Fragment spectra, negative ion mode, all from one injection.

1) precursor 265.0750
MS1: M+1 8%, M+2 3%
59.014 100 C2H3O2-
96.960 41 HO4S-
61.988 23
79.957 23
180.032 14
116.071 7
Identity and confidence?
Tentative composition C10H17O6S-. This scan alone may not settle the call. Estimated probability 0.89. Observed at 105 s. Energy setting: 77.

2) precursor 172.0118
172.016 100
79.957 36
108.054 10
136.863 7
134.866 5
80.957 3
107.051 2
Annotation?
Likely inorganic or metal-containing ion. Estimated probability 0.80. The spectrum may be mixed. Observed at 107 s. Energy setting: 77.

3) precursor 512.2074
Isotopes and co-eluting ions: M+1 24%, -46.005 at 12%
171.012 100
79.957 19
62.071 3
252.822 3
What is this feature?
Ranked ion formulas (unconfirmed): C29H32F2NO3S-, score 0.42. Observed at 107 s. Energy setting: 77.

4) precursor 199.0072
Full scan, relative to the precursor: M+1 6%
79.957 100
199.008 47 C8H7O4S- precursor
136.864 8
121.030 6 C7H5O2- (CH2O2S lost)
135.045 6 C8H7O2- (O2S lost)
151.054 4
Annotation?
Ion C8H7O4S-, likely [M-H]- of C8H8O4S; structure open. Estimated probability 0.86. Observed at 107 s. Energy setting: 77.
Structure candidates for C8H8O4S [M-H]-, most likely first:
  26% 4-vinylphenol sulfate, C=Cc1ccc(OS(=O)(=O)O)cc1
  3% 2-phenylethenyl hydrogen sulfate, O=S(=O)(O)OC=Cc1ccccc1
  71% other

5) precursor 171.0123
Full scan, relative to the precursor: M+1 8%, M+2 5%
171.012 100 C7H7O3S- precursor
79.957 31
107.050 8 C7H7O- (O2S lost)
Which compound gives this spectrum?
Likely p-Toluenesulfonic acid, Cc1ccc(S(=O)(=O)O)cc1 (C7H8O3S, [M-H]-). Class: Benzene and substituted derivatives. Estimated probability 0.88. Observed at 108 s. Energy setting: 77.
Structure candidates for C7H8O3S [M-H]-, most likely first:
  88% p-Toluenesulfonic acid, Cc1ccc(S(=O)(=O)O)cc1
  5% 2-Methylbenzenesulfonic acid, Cc1ccccc1S(=O)(=O)O
  7% other

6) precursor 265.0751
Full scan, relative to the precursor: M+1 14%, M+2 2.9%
59.014 100 C2H3O2-
96.960 29 HO4S-
79.957 10
257.942 7
227.891 7
What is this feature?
Ion C10H17O6S-, likely [M-H]- of C10H18O6S; structure open. This scan alone may not settle the call. Estimated probability 0.79. Observed at 109 s. Energy setting: 77.

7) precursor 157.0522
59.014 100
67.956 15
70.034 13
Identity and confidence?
The ion is C8H5N4-. This scan alone may not settle the call. The spectrum may be mixed. Observed at 109 s. Energy setting: 77.

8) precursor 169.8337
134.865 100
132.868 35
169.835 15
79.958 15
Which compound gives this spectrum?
Likely inorganic or metal-containing ion. This scan alone may not settle the call. Estimated probability 0.78. Observed at 110 s. Energy setting: 77.

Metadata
Organism: Escherichia coli
MS platform: Thermo Orbitrap Exploris 240
Strain: clinical isolate
Treatment: untreated growth control
Material: bacterial cell pellet
Time: 0 h
Dataset: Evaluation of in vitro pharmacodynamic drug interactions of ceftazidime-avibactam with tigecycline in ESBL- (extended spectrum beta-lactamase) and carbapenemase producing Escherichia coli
